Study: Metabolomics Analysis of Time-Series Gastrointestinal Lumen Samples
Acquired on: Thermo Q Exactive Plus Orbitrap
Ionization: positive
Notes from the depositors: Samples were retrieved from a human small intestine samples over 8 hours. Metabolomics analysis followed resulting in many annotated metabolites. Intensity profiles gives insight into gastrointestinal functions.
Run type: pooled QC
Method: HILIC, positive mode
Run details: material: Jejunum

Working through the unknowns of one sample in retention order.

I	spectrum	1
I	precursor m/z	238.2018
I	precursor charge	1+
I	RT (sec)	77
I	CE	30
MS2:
- x=59.0496 y=999 <C3H7O+>
- x=109.0289 y=285
- x=117.0911 y=214 <C6H13O2+>
- x=135.0535 y=152
- x=183.1739 y=143
- x=193.1438 y=152 <C9H21O4+ (C2H7N lost)>
Assignment: Likely formula C11H24O4 ([M+NH4]+, ion C11H28NO4+). Class: Organooxygen compounds. (p = 0.77)

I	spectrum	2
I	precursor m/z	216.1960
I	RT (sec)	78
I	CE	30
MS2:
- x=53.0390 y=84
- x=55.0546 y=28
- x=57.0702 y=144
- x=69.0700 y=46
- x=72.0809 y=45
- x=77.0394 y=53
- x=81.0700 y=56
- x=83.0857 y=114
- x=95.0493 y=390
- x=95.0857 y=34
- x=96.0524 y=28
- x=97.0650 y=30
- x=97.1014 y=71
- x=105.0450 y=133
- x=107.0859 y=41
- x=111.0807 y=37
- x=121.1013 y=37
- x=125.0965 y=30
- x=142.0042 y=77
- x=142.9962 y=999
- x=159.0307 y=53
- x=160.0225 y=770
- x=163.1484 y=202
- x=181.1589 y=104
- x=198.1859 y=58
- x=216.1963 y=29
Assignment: Best ion formula, uncertain: C12H26NO2+. Some main peaks are unassigned, so the spectrum may be mixed. The spectrum may be mixed.

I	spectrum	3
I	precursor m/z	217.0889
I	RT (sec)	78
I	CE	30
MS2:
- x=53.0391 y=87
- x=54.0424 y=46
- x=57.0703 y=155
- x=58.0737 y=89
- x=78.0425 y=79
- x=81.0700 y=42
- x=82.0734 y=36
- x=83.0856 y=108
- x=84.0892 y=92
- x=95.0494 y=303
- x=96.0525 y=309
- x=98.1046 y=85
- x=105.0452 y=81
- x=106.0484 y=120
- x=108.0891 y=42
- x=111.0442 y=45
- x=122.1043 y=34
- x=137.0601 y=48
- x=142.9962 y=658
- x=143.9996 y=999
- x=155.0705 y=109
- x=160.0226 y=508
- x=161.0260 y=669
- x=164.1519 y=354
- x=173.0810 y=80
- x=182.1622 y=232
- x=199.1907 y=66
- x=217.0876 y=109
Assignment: Reads as magnesium adduct ion (MgC4H16N3O4Na+). (p = 0.55)

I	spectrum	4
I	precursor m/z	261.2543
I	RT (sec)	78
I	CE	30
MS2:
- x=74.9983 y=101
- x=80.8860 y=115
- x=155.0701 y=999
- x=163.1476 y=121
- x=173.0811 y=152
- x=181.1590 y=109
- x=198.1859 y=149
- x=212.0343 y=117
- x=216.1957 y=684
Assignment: Best ion formula, uncertain: C14H33N2O2+. This scan alone may not settle the call. Some main peaks are unassigned, so the spectrum may be mixed.

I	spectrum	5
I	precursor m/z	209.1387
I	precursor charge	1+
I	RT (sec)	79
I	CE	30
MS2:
- x=59.0495 y=999 <C3H7O+>
- x=67.0546 y=56 <C5H7+>
- x=81.0702 y=137 <C6H9+>
- x=89.0598 y=704 <C4H9O2+>
- x=95.0858 y=114 <C7H11+>
- x=103.0755 y=992 <C5H11O2+ (piece *CCOCCOC)>
- x=107.0864 y=28
- x=109.1008 y=33
- x=133.0862 y=199 <C6H13O3+ (C3H8O2 lost)>
- x=147.1020 y=42 <C7H15O3+ (piece *CCOCCOCCOC)>
- x=173.1323 y=40
- x=209.1353 y=54
Assignment: Likely COCCOCCOCCOCCO (C9H20O5, [M+H]+). Class: Organooxygen compounds. (p = 0.82).
Possible structures for C9H20O5 [M+H]+ (probability): COCCOCCOCCOCCO, p=82% | not listed, p=18%

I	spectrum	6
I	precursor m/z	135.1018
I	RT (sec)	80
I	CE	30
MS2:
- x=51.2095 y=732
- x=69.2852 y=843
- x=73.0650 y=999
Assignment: Composition C6H15O3+; not identified further. This scan alone may not settle the call.

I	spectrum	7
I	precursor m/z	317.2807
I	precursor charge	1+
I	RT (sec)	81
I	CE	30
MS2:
- x=94.9841 y=27
- x=123.0441 y=40 <C7H7O2+>
- x=137.1549 y=24
- x=254.2119 y=999 <C15H28NO2+ (C2H9NO lost)>
- x=272.2222 y=54 <C15H30NO3+ (C2H7N lost)>
- x=273.0654 y=27
Assignment: Best ion formula, uncertain: C17H37N2O3+. (p = 0.84)

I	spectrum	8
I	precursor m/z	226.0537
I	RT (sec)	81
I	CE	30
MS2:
- x=67.0544 y=79 <C5H7+>
- x=69.0700 y=49 <C5H9+>
- x=79.0542 y=24
- x=81.0699 y=197 <C6H9+>
- x=83.0855 y=86
- x=93.0699 y=64 <C7H9+>
- x=95.0857 y=184 <C7H11+>
- x=97.0649 y=27
- x=107.0858 y=140 <C8H11+>
- x=108.0444 y=77 <C6H6NO+>
- x=109.1012 y=21
- x=111.0806 y=26
- x=121.1012 y=54
- x=131.0856 y=81 <C10H11+ (HNO3S lost)>
- x=140.0167 y=479 <C6H6NOS+ (C4H6O2 lost)>
- x=147.1171 y=51
- x=149.0058 y=56 <C8H5OS+ (C2H7NO2 lost)>
- x=149.1327 y=58
- x=163.1483 y=89
- x=166.0324 y=999 <C8H8NOS+ (C2H4O2 lost)>
- x=167.0167 y=98 <C8H7O2S+ (C2H5NO lost)>
- x=173.1332 y=217
- x=180.1748 y=62
- x=182.0274 y=81 <C8H8NO2S+ (C2H4O lost)>
- x=191.1432 y=76
- x=208.0431 y=651 <C10H10NO2S+ (H2O lost)>
- x=209.1535 y=79
- x=226.0536 y=710 <C10H12NO3S+ precursor>
Assignment: Best ion formula, uncertain: C10H12NO3S+. (p = 0.70) The spectrum may be mixed.

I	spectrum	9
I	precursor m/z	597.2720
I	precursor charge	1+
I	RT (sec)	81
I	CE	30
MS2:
- x=227.1174 y=10
- x=237.1030 y=12
- x=251.1176 y=11
- x=253.1340 y=27 <C16H17N2O+>
- x=279.1142 y=30 <C17H15N2O2+>
- x=285.1235 y=26 <C16H17N2O3+>
- x=297.1240 y=419 <C17H17N2O3+>
- x=297.1627 y=12
- x=299.1381 y=41
- x=311.0980 y=11
- x=311.1397 y=452 <C18H19N2O3+>
- x=313.1555 y=44 <C18H21N2O3+>
- x=451.2132 y=13
- x=465.2293 y=25 <C29H29N4O2+>
- x=523.2340 y=12
- x=537.2517 y=12
- x=579.2612 y=14
- x=597.2716 y=999 <C34H37N4O6+ precursor>
Assignment: Likely formula C34H36N4O6 ([M+H]+, ion C34H37N4O6+). (p = 0.89).
Possible structures for C34H36N4O6 [M+H]+ (probability): C=CC1=C(C)C(C=c2[nH]c(=Cc3[nH]c(C=C4NC(=O)C(C)=C4C=C)c(C)c3CCC(=O)O)c(CCC(=O)OC)c2C)=NC1=O (in silico), p=5% | C=CC1=C(C)C(C=c2[nH]c(=Cc3[nH]c(C=C4NC(=O)C(C)=C4C=C)c(C)c3CCC(=O)OC)c(CCC(=O)O)c2C)=NC1=O (in silico), p=5% | not listed, p=90%

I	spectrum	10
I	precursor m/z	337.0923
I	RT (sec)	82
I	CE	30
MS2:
- x=145.0289 y=42 <C9H5O2+>
- x=163.0392 y=999 <C9H7O3+>
- x=181.0505 y=38
Assignment: Likely formula C16H16O8 ([M+H]+, ion C16H17O8+). (p = 0.80).
Possible structures for C16H16O8 [M+H]+ (probability): Dactylifric acid, O=C(C=Cc1ccc(O)c(O)c1)OC1C=C(C(=O)O)CC(O)C1O, p=14% | 3-Caffeoylquinic acid lactone, O=C(C=Cc1ccc(O)c(O)c1)OC1CC2(O)CC(OC2=O)C1O, p=9% | 4-o-caffeoylshikimic acid, O=C(C=Cc1ccc(O)c(O)c1)OC1C(O)C=C(C(=O)O)CC1O, p=7% | O=C(C=Cc1ccc(O)c(O)c1)OC12CC(O)C(O)C(C1)OC2=O, p=5% | not listed, p=65%

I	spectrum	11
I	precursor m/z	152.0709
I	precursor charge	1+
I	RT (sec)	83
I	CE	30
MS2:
- x=110.0602 y=621 <C6H8NO+ (C2H2O lost)>
- x=134.0602 y=15
- x=152.0708 y=999 <C8H10NO2+ precursor>
Assignment: [M+H]+ of C8H9NO2; a weak lead is Acetaminophen, CC(=O)Nc1ccc(O)cc1 or something close to it. (p = 0.52).
Possible structures for C8H9NO2 [M+H]+ (probability): Acetaminophen, CC(=O)Nc1ccc(O)cc1, p=41% | 3-Acetamidophenol, CC(=O)Nc1cccc(O)c1, p=4% | not listed, p=55%

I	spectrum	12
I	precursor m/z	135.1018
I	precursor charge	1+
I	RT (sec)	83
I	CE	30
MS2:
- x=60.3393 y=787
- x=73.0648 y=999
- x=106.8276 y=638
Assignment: Composition C6H15O3+; not identified further. This scan alone may not settle the call.

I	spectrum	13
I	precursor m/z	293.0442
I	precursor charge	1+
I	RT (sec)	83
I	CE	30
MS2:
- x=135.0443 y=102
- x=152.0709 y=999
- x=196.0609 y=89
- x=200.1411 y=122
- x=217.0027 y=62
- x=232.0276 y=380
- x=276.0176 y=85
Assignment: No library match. Formula candidates: C9H13N2O7S+, score 0.67; C12H10ClN4O3+, score 0.22; C13H10KN4O2+, score 0.11. Under C9H13N2O7S+: fragment formulas: 276.0176 C9H10NO7S+, 232.0276 C8H10NO5S+, 196.0609 C9H10NO4+, 152.0709 C8H10NO2+, 135.0443 C8H7O2+. The spectrum may be mixed.

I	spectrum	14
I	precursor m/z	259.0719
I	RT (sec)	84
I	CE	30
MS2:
- x=58.0026 y=18
- x=61.9134 y=20
- x=142.0315 y=21
- x=151.8905 y=20
- x=179.0698 y=152
- x=189.0659 y=89 <C10H9N2O2+ (C3H2O2 lost)>
- x=200.0328 y=22
- x=213.0670 y=86 <C12H9N2O2+ (CH2O2 lost)>
- x=215.0457 y=119 <C11H7N2O3+ (C2H4O lost)>
- x=216.0537 y=37 <C11H8N2O3+•>
- x=217.0609 y=102 <C11H9N2O3+ (C2H2O lost)>
- x=220.1218 y=19
- x=241.0611 y=83 <C13H9N2O3+ (H2O lost)>
- x=241.1994 y=36
- x=259.0720 y=999 <C13H11N2O4+ precursor>
Assignment: Likely formula C13H10N2O4 ([M+H]+, ion C13H11N2O4+). (p = 0.87)

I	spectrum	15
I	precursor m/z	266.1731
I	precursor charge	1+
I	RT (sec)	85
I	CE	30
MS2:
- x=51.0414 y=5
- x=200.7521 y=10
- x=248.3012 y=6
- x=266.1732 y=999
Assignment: Composition C13H25NNaO3+; not identified further. Another ion of the same compound would help confirm this.

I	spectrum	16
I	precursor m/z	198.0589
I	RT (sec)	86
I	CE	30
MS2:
- x=69.0701 y=489 <C5H9+>
- x=83.0856 y=999 <C6H11+>
- x=97.1013 y=563
- x=108.0445 y=494 <C6H6NO+ (C3H6OS lost)>
- x=156.0482 y=686 <C7H10NOS+ (C2H2O lost)>
Assignment: Likely formula C9H11NO2S ([M+H]+, ion C9H12NO2S+). (p = 0.80) The spectrum may be mixed.
Possible structures for C9H11NO2S [M+H]+ (probability): N-(4-hydroxy-3-methylsulfanylphenyl)acetamide, CSc1cc(NC(C)=O)ccc1O, p=37% | not listed, p=63%

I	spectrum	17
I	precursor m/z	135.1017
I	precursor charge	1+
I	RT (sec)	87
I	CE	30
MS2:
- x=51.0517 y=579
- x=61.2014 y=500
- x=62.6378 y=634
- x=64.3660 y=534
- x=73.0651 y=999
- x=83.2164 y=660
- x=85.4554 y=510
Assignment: Composition C6H15O3+; not identified further. This scan alone may not settle the call. Some main peaks are unassigned, so the spectrum may be mixed.

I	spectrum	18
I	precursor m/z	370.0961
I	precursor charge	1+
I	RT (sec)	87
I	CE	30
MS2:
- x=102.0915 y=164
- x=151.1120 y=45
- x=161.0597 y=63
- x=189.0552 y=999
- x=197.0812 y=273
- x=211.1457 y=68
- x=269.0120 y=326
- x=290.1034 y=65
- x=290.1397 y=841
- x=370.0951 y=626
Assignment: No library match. Formula candidates: C16H20NO7S+, score 0.86. Under C16H20NO7S+: peaks explained: 290.1397 C16H20NO4+, 290.1034 C15H16NO5+, 269.0120 C11H9O6S+, 197.0812 C10H13O4+, 189.0552 C11H9O3+, 161.0597 C10H9O2+, 151.1120 C10H15O+, 102.0915 C5H12NO+. Neutral losses: SO3 to 290.1397.

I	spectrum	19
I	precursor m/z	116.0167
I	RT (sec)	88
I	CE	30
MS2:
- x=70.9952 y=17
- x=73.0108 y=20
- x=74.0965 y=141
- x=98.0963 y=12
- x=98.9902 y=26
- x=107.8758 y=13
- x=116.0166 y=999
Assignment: Composition C4H6NOS+; not identified further.
